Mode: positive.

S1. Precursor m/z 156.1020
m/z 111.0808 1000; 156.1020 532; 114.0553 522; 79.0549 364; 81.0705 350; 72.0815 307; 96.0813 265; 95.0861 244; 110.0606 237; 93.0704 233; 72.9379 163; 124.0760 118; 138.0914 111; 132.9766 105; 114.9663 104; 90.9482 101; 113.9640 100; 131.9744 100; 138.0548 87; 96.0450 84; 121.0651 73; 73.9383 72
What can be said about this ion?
C8H14NO2+; most likely C8H13NO2 as [M+H]+. No structure assigned. tR 15.9 min.
Fragment ions: 72.0815: C4H10N+ loss of C4H4O2; 79.0549: C6H7+ loss of C2H7NO2; 81.0705: C6H9+ loss of C2H5NO2; 93.0704: C7H9+ loss of CH5NO2; 95.0861: C7H11+ loss of CH3NO2; 96.0450: C5H6NO+ loss of C3H8O; 96.0813: C6H10N+ loss of C2H4O2; 110.0606: C6H8NO+ loss of C2H6O; 111.0808: C7H11O+ loss of CH3NO; 114.0553: C5H8NO2+ loss of C3H6; 121.0651: C8H9O+ loss of H2O + NH3; 124.0760: C7H10NO+ loss of CH4O; 138.0914: C8H12NO+ loss of H2O; 156.1020: precursor

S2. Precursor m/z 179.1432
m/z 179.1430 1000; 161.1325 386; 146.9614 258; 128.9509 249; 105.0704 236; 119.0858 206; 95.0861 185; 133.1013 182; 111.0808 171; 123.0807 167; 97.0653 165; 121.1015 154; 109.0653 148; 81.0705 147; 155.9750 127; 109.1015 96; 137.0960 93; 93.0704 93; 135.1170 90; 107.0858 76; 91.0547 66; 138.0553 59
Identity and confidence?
C12H19O+; most likely C12H18O as [M+H]+. No structure assigned. tR 16.0 min.
Fragment ions: 81.0705: C6H9+ loss of C6H10O; 91.0547: C7H7+ loss of C5H12O; 93.0704: C7H9+ loss of C5H10O; 95.0861: C7H11+ loss of C5H8O; 97.0653: C6H9O+ loss of C6H10; 105.0704: C8H9+ loss of C4H10O; 107.0858: C8H11+ loss of C4H8O; 109.0653: C7H9O+ loss of C5H10; 109.1015: C8H13+ loss of C4H6O; 111.0808: C7H11O+ loss of C5H8; 119.0858: C9H11+ loss of C3H8O; 121.1015: C9H13+ loss of C3H6O; 123.0807: C8H11O+ loss of C4H8; 133.1013: C10H13+ loss of C2H6O; 135.1170: C10H15+ loss of C2H4O; 137.0960: C9H13O+ loss of C3H6; 161.1325: C12H17+ loss of H2O; 179.1430: precursor

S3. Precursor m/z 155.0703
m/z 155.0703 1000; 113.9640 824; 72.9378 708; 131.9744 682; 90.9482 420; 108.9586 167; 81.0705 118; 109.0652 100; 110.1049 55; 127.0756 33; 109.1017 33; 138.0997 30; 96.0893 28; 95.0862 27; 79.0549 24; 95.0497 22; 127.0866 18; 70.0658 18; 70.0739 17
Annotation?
Ion formula C8H11O3+; adduct and structure open. Much of the strong signal is not assigned to this ion. tR 15.9 min.

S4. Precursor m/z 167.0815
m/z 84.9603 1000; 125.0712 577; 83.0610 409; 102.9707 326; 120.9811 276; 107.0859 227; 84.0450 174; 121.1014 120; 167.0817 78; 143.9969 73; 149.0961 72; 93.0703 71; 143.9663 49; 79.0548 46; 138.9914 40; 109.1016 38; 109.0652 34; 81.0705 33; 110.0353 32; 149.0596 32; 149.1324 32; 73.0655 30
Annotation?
Tentative composition C8H11N2O2+. This spectrum alone may not be enough to confirm it. Much of the strong signal is not assigned to this ion. tR 16.0 min.

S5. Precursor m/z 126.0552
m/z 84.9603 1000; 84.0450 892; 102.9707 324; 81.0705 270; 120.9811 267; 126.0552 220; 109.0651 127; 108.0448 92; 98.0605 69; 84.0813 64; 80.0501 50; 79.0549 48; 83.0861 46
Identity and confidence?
C6H8NO2+; most likely C6H7NO2 as [M+H]+. No structure assigned. Much of the strong signal is not assigned to this ion. tR 15.9 min.

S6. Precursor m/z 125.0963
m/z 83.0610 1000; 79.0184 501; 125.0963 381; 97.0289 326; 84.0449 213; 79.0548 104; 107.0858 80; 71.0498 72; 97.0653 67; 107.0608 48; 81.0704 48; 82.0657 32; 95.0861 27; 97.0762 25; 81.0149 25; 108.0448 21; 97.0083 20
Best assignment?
Tentative composition C8H13O+. This spectrum alone may not be enough to confirm it. Much of the strong signal is not assigned to this ion. tR 16.0 min.

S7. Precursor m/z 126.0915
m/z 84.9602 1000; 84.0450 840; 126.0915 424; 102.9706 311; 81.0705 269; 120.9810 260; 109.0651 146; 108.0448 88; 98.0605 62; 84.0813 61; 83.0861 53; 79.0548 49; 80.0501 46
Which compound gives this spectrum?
C7H12NO+; most likely C7H11NO as [M+H]+. No structure assigned. tR 15.9 min.

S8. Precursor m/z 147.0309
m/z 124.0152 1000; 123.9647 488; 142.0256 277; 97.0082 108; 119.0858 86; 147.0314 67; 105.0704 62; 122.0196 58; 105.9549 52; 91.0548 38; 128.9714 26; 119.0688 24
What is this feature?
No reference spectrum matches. No confident formula. tR 16.0 min.

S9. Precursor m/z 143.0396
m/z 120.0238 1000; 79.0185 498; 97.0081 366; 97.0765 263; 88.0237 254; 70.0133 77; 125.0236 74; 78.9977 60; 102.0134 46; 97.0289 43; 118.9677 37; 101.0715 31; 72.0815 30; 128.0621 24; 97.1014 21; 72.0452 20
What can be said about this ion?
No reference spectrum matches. No confident formula. tR 15.9 min.

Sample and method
Sample origin: Streptomyces sp. 11-1-2
MS platform: Q Exactive
Preparation in this study: Agar plate cultures extracted with ethyl acetate, dried, redissolved in methanol; Vanquish UHPLC, C18 column, water/acetonitrile with formic acid gradient, Q Exactive Orbitrap, mixed polarity mode.
Study design: Streptomyces sp. 11-1-2, a potato scab pathogen, was cultured on two nutrient-rich agar media to profile its specialized metabolites, including the phytotoxins nigericin and geldanamycin. Extracts from strain cultures were compared with medium-only controls.
Run details: time: 14 days; material: agar culture ethyl acetate extract; strain: 11-1-2; genotype: wild type; medium: yeast extract-malt extract-starch agar
Data set: Metabolomics of plant pathogen Streptomyces sp. 11-1-2
